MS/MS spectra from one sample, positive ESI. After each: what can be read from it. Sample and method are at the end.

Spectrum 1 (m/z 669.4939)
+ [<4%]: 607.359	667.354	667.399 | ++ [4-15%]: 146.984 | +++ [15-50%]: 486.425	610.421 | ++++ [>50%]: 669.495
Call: A weak lead: SM 30:1;O2, C35H71N2O6P, [M+Na]+. RT 260 s.
Annotated peaks: m/z 669.495 precursor | m/z 610.421 C32H62NNaO6P+ loss of C3H9N | m/z 146.984 C4H4O4P+

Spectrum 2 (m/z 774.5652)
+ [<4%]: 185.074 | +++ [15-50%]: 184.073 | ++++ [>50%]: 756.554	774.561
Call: Likely the lipid PC 34:2;O (C42H80NO9P, [M+H]+). RT 263 s.
Annotated peaks: m/z 774.561 precursor | m/z 756.554 C42H79NO8P+ loss of H2O | m/z 184.073 C5H15NO4P+

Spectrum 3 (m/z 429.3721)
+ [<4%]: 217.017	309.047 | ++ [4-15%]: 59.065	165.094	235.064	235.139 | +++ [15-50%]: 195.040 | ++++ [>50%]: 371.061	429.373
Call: Ion formula C29H49O2+; adduct and structure open. A better scan would help confirm this. Some main peaks are unassigned, so the spectrum may be mixed. RT 264 s.

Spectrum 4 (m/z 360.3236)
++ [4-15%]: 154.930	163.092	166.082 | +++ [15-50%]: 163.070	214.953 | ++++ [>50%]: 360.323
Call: Ion formula C22H43NNaO+; adduct and structure open. Another ion of the same compound would help confirm this. RT 271 s.

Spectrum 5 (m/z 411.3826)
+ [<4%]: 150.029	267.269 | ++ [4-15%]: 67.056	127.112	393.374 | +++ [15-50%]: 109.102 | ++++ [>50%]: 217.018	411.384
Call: Tentative composition C26H51O3+. RT 272 s.

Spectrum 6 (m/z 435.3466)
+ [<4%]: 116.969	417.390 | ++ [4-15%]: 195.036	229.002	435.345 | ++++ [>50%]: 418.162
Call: Ion formula C27H47O4+; adduct and structure open. A better scan would help confirm this. Some main peaks are unassigned, so the spectrum may be mixed. RT 272 s.

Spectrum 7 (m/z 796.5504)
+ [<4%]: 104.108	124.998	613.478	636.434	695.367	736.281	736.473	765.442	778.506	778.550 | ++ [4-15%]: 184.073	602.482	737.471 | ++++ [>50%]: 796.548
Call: Ion C44H79NO9P+, likely [M+H]+ of C44H78NO9P; structure open. A better scan would help confirm this. RT 273 s.
Annotated peaks: m/z 796.548 precursor | m/z 602.482 C37H64NO5+ loss of C7H15O4P | m/z 184.073 C5H15NO4P+ | m/z 104.108 C5H14NO+

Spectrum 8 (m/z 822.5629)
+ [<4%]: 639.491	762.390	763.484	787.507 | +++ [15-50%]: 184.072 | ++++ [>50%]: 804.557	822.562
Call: Likely the lipid PC 38:6;O (C46H80NO9P, [M+H]+). RT 275 s.
Annotated peaks: m/z 822.562 precursor | m/z 804.557 C46H79NO8P+ loss of H2O | m/z 639.491 C41H68O3P+ loss of C5H13NO6 | m/z 184.072 C9H12O4+•

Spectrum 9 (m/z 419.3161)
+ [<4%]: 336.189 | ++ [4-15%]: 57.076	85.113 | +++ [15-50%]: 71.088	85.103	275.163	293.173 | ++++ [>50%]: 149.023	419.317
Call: Ion formula C26H43O4+; adduct and structure open. A better scan would help confirm this. RT 278 s.

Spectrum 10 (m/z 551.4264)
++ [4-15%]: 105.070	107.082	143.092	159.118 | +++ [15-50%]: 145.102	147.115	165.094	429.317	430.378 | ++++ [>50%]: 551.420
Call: Fragments with one fitting formula: 159.118 C12H15+, 145.102 C11H13+, 105.070 C8H9+. RT 279 s.

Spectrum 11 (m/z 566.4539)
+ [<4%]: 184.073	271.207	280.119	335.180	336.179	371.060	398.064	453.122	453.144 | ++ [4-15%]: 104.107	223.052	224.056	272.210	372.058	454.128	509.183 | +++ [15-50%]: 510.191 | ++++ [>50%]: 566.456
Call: Tentative composition C30H65NO6P+. RT 279 s.

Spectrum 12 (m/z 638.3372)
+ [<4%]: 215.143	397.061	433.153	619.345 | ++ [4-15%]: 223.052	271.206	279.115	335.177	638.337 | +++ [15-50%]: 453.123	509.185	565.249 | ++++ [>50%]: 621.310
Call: Tentative composition C33H54NO7P2+. RT 280 s.
Possible structures for C33H50O7P2 [M+NH4]+ (probability): CC(C)(C)c1ccc(OP2OCC3(CO2)COP(=O)(Oc2ccc(C(C)(C)C)cc2C(C)(C)C)OC3)c(C(C)(C)C)c1, p=0.39 | something else, p=0.61
Annotated peaks: m/z 638.337 precursor | m/z 621.310 C33H51O7P2+ loss of NH3 | m/z 565.249 C29H43O7P2+ loss of C4H11N | m/z 509.185 C25H35O7P2+ loss of C8H19N | m/z 453.123 C21H27O7P2+ loss of C12H27N | m/z 279.115 C15H20O3P+ | m/z 271.206 C19H27O+ | m/z 223.052 C11H12O3P+

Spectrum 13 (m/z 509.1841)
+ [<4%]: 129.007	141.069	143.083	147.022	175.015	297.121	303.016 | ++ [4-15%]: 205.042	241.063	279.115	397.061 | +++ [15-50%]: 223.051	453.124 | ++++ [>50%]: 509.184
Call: Likely metal adduct ion. RT 281 s.

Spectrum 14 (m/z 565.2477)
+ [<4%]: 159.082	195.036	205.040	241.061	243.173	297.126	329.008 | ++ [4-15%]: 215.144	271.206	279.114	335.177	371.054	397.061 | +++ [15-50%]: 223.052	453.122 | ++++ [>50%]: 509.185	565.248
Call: Tentative composition C29H43O7P2+. RT 281 s.
Annotated peaks: m/z 565.248 precursor | m/z 509.185 C25H35O7P2+ loss of C4H8 | m/z 453.122 C21H27O7P2+ loss of C8H16 | m/z 397.061 C17H19O7P2+ loss of C12H24 | m/z 271.206 C19H27O+ | m/z 241.061 C11H14O4P+ | m/z 223.052 C11H12O3P+ | m/z 215.144 C15H19O+

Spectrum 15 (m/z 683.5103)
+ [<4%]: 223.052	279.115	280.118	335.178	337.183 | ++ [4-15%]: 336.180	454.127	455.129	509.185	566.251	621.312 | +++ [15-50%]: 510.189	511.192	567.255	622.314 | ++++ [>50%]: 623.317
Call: Tentative composition C36H73N2NaO6P+. Some main peaks are unassigned, so the spectrum may be mixed. RT 282 s.

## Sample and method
Organism listed for the study: Homo sapiens/Rattus norvegicus
Method: QTOF positive mode
Project: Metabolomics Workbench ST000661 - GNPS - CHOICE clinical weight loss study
